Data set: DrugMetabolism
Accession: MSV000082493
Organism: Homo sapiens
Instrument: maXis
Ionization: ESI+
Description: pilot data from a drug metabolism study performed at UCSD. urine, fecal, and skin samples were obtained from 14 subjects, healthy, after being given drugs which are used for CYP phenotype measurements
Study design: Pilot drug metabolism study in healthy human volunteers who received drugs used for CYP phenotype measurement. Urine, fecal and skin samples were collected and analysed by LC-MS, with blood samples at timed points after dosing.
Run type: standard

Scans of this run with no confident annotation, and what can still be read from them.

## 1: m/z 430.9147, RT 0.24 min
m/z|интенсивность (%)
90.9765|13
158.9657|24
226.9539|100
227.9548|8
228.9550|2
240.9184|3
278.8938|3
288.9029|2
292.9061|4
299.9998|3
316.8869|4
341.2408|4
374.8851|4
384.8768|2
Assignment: Likely inorganic or metal-containing ion. (p = 0.80)

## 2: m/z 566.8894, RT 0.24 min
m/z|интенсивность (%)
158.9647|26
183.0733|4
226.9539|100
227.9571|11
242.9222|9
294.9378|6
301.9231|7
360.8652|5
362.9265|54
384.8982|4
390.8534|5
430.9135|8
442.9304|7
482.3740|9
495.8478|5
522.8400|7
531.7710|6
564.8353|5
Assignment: Likely inorganic or metal-containing ion. (p = 0.80)

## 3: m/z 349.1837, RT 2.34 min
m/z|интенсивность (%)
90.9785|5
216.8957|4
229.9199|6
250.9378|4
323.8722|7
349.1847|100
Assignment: Tentative composition C14H30NaO8+. Another ion of the same compound would help confirm this.

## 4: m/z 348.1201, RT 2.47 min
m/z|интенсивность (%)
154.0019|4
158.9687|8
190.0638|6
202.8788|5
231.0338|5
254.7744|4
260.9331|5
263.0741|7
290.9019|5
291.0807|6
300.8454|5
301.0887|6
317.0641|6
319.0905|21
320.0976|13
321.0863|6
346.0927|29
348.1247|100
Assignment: Tentative composition C21H18NO4+. A better scan would help confirm this.

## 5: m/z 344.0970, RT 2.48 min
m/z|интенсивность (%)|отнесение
167.0479|2|C12H7O+
218.9440|2|
220.0328|1|C12H8ClFN+
246.0477|2|C14H10ClFN+ (loss of C4H6N2O)
267.0035|1|
288.7310|2|
297.0566|5|C17H11ClFN2+ (loss of CH5NO)
298.0611|2|
299.0603|1|
300.0683|1|C16H12ClFN3+ (loss of C2H4O)
314.8699|2|
314.9875|1|
315.0700|20|C17H13ClFN2O+ (loss of CH3N)
316.0745|2|
317.0679|9|
328.0684|1|
339.9037|1|
344.0978|100|C18H16ClFN3O+ precursor
Assignment: Tentatively Cc1ncc(CN)n1-c1ccc(Cl)cc1C(=O)c1ccccc1F (C18H15ClFN3O, [M+H]+). A better scan would help confirm this. (p = 0.52).
Chance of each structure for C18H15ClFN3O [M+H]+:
0.52 Cc1ncc(CN)n1-c1ccc(Cl)cc1C(=O)c1ccccc1F
0.48 none of these

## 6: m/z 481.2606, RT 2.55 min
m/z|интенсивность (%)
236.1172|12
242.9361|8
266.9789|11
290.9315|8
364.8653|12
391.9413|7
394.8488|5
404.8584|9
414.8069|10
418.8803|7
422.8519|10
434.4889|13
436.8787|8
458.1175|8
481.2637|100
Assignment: Composition C20H42NaO11+; not identified further. Another ion of the same compound would help confirm this.

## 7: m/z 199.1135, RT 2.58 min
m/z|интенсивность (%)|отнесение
149.9732|13|
152.0031|8|
157.0638|33|C11H9O+ (loss of C3H6)
158.0637|7|
199.1095|100|C14H15O+ precursor
Assignment: Tentative composition C14H15O+. Possibly formed in the source. (p = 0.68)

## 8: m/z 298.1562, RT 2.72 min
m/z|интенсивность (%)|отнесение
147.0563|1|C8H7N2O+
150.0902|1|C9H12NO+
240.1136|2|
266.1296|1|C16H16N3O+ (loss of CH4O)
268.1088|6|C15H14N3O2+ (loss of C2H6)
269.1121|1|
271.1273|1|
283.1324|8|
284.1366|1|
286.1497|1|
298.1565|100|C17H20N3O2+ precursor
Assignment: Tentative composition C17H20N3O2+. A better scan would help confirm this. (p = 0.73)

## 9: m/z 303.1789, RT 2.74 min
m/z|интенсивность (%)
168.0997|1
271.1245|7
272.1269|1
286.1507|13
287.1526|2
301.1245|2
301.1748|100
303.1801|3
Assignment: Tentative composition C15H27O6+. A better scan would help confirm this. Much of the strong signal is not assigned to this ion.

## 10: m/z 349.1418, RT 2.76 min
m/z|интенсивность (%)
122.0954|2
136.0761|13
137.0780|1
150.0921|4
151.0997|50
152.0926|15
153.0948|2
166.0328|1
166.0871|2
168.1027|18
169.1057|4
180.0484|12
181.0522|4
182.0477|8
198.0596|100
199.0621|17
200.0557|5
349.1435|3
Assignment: Tentative composition C20H22NaO4+. Another ion of the same compound would help confirm this. Much of the strong signal is not assigned to this ion.

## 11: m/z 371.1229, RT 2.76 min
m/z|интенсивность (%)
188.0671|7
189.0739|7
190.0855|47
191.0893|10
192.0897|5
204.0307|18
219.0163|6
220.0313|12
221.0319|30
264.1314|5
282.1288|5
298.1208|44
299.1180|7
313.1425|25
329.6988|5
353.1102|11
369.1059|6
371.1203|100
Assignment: Mass differences fit H2O to 353.1102. Candidate ion formulas, none certain: C20H20FN2O2S+ 0.15. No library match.

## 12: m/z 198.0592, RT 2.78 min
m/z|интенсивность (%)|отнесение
115.9381|1|
120.0805|1|
139.0732|1|
150.0916|7|C9H12NO+ (loss of OS)
151.0895|1|
154.0930|1|
163.0198|1|
163.0436|1|
164.0493|1|
165.0262|5|
166.0322|2|
166.0656|1|
178.0357|1|
180.0479|60|C9H10NOS+ (loss of H2O)
181.0543|18|
182.0458|1|
189.0991|1|
198.0595|100|C9H12NO2S+ precursor
Assignment: Ion C9H12NO2S+, likely [M+H]+ of C9H11NO2S; structure open. (p = 0.84)

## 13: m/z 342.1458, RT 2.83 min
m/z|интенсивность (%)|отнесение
136.0763|1|C8H10NO+
147.0553|1|C8H7N2O+
151.1001|1|
252.0763|1|C14H10N3O2+ (loss of C4H10O2)
268.1083|1|C15H14N3O2+ (loss of C3H6O2)
280.0737|3|
282.1213|1|C16H16N3O2+ (loss of C2H4O2)
283.1307|1|
295.0972|3|
296.1050|1|
310.1188|3|C17H16N3O3+ (loss of CH4O)
311.1254|1|
312.0983|1|C16H14N3O4+ (loss of C2H6)
327.1197|1|
328.1329|1|
342.1456|100|C18H20N3O4+ precursor
Assignment: Tentative composition C18H20N3O4+. (p = 0.65)

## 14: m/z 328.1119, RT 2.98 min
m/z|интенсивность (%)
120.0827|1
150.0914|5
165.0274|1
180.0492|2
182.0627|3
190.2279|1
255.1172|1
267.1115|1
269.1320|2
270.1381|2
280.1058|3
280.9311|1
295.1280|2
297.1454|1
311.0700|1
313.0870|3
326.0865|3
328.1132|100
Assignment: Tentatively COc1c(C)cnc(CSc2nc(O)c3ccccc3n2)c1C (C17H17N3O2S, [M+H]+).

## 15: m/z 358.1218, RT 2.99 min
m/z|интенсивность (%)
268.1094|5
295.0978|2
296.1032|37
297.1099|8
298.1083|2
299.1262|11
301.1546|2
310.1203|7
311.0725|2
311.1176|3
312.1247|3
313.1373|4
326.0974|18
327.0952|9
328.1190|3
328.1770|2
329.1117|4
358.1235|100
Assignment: Candidate ion formulas, none certain: C18H20N3O3S+ 0.58. The first would be C18H19N3O3S as [M+H]+. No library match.

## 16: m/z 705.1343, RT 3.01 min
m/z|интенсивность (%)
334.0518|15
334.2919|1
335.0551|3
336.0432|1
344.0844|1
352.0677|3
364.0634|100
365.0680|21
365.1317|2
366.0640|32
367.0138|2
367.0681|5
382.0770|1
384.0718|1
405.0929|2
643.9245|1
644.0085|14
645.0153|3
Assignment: Likely alpha-Hydroxymidazolam, OCc1ncc2n1-c1ccc(Cl)cc1C(c1ccccc1F)=NC2 (C18H13ClFN3O, [2M+Na]+). Another ion of the same compound would help confirm this. (p = 0.85)

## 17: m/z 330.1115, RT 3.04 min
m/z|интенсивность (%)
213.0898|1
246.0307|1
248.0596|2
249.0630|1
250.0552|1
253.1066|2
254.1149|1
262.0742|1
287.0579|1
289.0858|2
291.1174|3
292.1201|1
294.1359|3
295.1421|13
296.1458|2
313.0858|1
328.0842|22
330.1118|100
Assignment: Ion C16H17ClN5O+, likely [M+H]+ of C16H16ClN5O; structure open.

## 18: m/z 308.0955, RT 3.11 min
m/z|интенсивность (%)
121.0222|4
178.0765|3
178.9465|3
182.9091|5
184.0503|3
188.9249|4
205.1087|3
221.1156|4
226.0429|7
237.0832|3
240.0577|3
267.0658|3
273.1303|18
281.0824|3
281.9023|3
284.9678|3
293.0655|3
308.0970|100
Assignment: Tentative composition C18H15ClN3+.

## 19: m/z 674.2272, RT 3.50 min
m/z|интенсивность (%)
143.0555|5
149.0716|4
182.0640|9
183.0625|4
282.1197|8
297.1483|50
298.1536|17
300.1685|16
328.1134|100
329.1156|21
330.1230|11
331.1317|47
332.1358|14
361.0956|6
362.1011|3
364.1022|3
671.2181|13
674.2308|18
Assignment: Candidate ion formulas, none certain: C29H40NO17+ 0.46. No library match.

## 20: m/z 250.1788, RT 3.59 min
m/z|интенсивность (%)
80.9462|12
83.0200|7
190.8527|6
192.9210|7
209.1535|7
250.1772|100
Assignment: Tentative composition C15H24NO2+. A better scan would help confirm this.

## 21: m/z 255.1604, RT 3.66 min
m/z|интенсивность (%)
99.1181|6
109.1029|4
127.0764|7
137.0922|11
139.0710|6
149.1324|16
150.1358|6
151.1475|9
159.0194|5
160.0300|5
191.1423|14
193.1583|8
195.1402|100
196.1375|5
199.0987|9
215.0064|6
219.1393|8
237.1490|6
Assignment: Composition C14H23O4+; not identified further. A better scan would help confirm this. Much of the strong signal is not assigned to this ion.

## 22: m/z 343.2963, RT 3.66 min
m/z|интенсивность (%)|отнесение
80.9469|7|
83.0198|7|
185.9553|8|
203.0372|14|
240.2319|100|C15H30NO+
241.2398|14|
259.0320|8|
266.8911|7|
274.0646|5|
284.0498|7|
292.1671|10|
297.0464|6|
312.1298|8|
326.2304|6|
Assignment: Tentative composition C19H39N2O3+. (p = 0.74)

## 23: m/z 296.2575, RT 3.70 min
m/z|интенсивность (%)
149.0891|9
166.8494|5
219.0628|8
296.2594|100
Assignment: Tentative composition C18H34NO2+.

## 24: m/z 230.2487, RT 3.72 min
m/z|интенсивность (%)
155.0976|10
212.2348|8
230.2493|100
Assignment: Tentative composition C14H32NO+. A better scan would help confirm this.

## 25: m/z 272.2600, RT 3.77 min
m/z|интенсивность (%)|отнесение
100.0767|8|C5H10NO+
104.0716|5|C4H10NO2+
109.1026|8|
113.9572|9|
160.9245|8|
181.1229|6|
208.0510|8|
210.9697|4|
215.1357|6|
225.8020|9|
225.9008|7|
230.2537|4|
254.2471|100|C16H32NO+ (loss of H2O)
255.2547|20|
272.2589|74|C16H34NO2+ precursor
Assignment: Composition C16H34NO2+; not identified further. A better scan would help confirm this. (p = 0.96)
